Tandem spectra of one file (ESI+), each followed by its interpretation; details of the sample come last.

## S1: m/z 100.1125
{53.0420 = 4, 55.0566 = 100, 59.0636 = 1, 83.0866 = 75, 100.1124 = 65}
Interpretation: Composition C6H14N+; not identified further. RT 0.1 min.

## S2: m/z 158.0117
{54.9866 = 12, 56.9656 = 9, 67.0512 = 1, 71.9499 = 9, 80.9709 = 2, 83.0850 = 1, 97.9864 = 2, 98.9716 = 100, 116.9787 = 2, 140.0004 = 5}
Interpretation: Reads as inorganic or metal-containing ion. RT 0.1 min.

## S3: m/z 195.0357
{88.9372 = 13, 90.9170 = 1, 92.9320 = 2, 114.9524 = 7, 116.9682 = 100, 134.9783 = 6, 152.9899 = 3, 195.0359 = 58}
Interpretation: Reads as inorganic or metal-containing ion. RT 0.1 min.

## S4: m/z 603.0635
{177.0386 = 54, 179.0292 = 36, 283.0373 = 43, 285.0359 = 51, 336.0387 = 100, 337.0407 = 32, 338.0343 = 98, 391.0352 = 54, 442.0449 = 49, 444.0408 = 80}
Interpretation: Reads as inorganic or metal-containing ion. A better scan would help confirm this. RT 0.3 min.

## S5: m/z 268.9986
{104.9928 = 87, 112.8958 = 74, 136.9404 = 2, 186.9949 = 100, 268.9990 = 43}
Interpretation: Reads as salt cluster ion (C6H9O6Na4+). RT 0.4 min.

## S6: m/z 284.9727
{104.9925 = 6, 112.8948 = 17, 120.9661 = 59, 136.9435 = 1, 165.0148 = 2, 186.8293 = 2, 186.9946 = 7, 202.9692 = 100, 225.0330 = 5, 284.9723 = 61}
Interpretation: Reads as inorganic or metal-containing ion. RT 0.4 min.

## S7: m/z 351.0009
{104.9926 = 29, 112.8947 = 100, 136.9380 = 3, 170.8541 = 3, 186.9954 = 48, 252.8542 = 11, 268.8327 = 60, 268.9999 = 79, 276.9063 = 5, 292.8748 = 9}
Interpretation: Reads as inorganic or metal-containing ion. RT 0.4 min.

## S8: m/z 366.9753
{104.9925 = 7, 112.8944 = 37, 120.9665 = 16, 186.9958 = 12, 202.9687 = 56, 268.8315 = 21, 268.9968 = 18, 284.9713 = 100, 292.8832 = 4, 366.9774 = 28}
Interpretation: Reads as inorganic or metal-containing ion. RT 0.4 min.

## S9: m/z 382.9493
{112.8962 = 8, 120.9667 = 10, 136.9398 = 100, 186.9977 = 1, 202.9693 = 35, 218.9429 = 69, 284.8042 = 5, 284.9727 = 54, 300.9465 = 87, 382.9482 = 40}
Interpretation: Reads as inorganic or metal-containing ion. RT 0.4 min.

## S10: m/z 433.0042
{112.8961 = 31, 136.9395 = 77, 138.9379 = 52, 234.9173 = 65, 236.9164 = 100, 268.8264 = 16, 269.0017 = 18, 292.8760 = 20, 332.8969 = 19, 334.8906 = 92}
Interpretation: Reads as inorganic or metal-containing ion. RT 0.4 min.

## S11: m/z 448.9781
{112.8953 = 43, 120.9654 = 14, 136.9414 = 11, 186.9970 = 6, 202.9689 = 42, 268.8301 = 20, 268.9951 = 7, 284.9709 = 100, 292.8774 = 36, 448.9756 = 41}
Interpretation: Reads as inorganic or metal-containing ion. RT 0.4 min.

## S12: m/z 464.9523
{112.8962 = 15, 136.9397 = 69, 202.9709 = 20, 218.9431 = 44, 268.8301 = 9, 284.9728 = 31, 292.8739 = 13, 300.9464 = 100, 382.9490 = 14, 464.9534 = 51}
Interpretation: Reads as inorganic or metal-containing ion. RT 0.4 min.

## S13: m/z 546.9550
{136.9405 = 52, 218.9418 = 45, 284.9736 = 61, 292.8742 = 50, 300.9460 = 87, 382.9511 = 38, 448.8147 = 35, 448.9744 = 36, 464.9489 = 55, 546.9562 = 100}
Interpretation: Reads as inorganic or metal-containing ion. RT 0.4 min.

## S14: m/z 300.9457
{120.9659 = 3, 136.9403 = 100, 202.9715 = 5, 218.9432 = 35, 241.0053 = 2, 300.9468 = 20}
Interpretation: Reads as inorganic or metal-containing ion. RT 0.4 min.

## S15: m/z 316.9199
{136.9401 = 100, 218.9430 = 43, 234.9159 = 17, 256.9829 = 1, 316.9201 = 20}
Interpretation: Reads as salt cluster ion (C4H9O8PNaK2+). RT 0.4 min.

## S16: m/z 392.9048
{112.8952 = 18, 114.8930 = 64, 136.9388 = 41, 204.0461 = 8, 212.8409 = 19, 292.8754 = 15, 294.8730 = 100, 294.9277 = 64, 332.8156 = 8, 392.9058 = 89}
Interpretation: Reads as inorganic or metal-containing ion. RT 0.4 min.

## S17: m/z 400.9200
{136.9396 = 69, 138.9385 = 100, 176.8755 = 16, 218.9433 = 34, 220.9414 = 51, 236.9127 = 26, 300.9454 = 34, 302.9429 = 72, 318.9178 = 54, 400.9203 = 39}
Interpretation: Reads as inorganic or metal-containing ion. RT 0.4 min.

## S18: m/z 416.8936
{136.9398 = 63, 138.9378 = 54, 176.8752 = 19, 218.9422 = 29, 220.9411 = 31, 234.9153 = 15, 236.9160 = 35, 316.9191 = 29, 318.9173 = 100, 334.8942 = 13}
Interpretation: Reads as inorganic or metal-containing ion. RT 0.4 min.

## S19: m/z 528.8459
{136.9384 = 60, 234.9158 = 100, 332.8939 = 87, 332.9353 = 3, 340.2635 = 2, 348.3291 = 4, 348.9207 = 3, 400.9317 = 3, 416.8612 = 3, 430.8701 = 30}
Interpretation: Reads as inorganic or metal-containing ion. RT 0.4 min.

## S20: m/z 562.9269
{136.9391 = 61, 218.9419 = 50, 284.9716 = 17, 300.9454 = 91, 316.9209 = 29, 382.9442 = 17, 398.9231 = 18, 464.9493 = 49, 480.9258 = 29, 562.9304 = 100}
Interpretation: Reads as inorganic or metal-containing ion. RT 0.4 min.

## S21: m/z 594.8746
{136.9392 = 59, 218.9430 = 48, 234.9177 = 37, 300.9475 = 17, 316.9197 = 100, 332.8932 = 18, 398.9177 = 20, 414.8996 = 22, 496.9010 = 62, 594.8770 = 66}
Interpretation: Reads as inorganic or metal-containing ion. RT 0.4 min.

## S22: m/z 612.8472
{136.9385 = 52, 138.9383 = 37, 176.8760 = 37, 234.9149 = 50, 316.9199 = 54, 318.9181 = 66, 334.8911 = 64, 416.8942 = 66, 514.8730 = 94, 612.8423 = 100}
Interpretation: Reads as inorganic or metal-containing ion. RT 0.4 min.

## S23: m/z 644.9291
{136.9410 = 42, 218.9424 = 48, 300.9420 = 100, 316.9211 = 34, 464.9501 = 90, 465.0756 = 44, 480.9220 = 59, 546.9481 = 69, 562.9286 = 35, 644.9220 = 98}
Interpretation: Reads as inorganic or metal-containing ion. RT 0.4 min.

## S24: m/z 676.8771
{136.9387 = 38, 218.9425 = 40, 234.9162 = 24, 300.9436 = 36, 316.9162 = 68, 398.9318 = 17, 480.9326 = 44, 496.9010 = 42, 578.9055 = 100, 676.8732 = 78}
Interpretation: Reads as inorganic or metal-containing ion. RT 0.5 min.

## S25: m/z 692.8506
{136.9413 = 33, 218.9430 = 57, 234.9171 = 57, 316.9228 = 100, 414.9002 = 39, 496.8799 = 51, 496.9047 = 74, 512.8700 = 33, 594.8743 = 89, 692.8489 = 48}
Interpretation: Reads as inorganic or metal-containing ion. RT 0.5 min.

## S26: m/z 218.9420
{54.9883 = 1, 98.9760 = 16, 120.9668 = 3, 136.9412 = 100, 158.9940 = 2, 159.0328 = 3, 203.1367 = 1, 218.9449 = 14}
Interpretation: Reads as inorganic or metal-containing ion. RT 0.5 min.

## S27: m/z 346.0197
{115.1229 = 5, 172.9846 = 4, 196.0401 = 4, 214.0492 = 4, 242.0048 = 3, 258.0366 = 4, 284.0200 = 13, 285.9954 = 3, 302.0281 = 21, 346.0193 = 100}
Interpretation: Reads as metal adduct ion. RT 0.5 min.

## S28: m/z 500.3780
{59.0512 = 9, 117.0909 = 11 (C6H13O2+), 175.1331 = 12 (C9H19O3+), 233.1753 = 9 (C12H25O4+), 291.2182 = 5, 349.2610 = 2, 387.1810 = 3, 465.3625 = 3, 483.3525 = 67 (C24H51O9+ (loss of NH3)), 500.3792 = 100 (C24H54NO9+ precursor)}
Interpretation: [M+NH4]+ of C24H50O9; a weak lead is PPG (8), CC(O)COC(C)COC(C)COC(C)COC(C)COC(C)COC(C)COC(C)CO or something close to it. Class: Organooxygen compounds. RT 0.5 min.
Structure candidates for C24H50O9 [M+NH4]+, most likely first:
- PPG (8), CC(O)COC(C)COC(C)COC(C)COC(C)COC(C)COC(C)COC(C)CO, p=0.20
- CC(O)COC(C)COC(C)COC(C)COCC(C)OCC(C)OCC(C)OCC(C)O, p=0.07
- OCCCOCCCOCCCOCCCOCCCOCCCOCCCOCCCO, p=0.06
- none of these, p=0.67

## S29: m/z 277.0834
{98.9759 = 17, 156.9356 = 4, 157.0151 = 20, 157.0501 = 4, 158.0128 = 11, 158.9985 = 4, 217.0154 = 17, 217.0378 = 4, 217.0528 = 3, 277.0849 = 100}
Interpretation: Ion formula probably C13H18KO4+. Another ion of the same compound would help confirm this. RT 0.6 min.

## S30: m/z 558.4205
{59.0515 = 6, 115.0755 = 1, 117.0912 = 7 (C6H13O2+), 175.1331 = 11 (C9H19O3+), 233.1740 = 8 (C12H25O4+), 291.2187 = 5 (C15H31O5+), 349.2600 = 3, 407.3017 = 1, 541.3931 = 45 (C27H57O10+ (loss of NH3)), 558.4202 = 100 (C27H60NO10+ precursor)}
Interpretation: Tentatively PPG (9), CC(O)COC(C)COC(C)COC(C)COC(C)COC(C)COC(C)COC(C)COC(C)CO (C27H56O10, [M+NH4]+). RT 0.6 min.
Structure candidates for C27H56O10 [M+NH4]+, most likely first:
- PPG (9), CC(O)COC(C)COC(C)COC(C)COC(C)COC(C)COC(C)COC(C)COC(C)CO, p=0.67
- none of these, p=0.33

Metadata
Source: Homo sapiens
Run details: clinical group: healthy control; method: positive mode QTOF; material: fasted plasma
Data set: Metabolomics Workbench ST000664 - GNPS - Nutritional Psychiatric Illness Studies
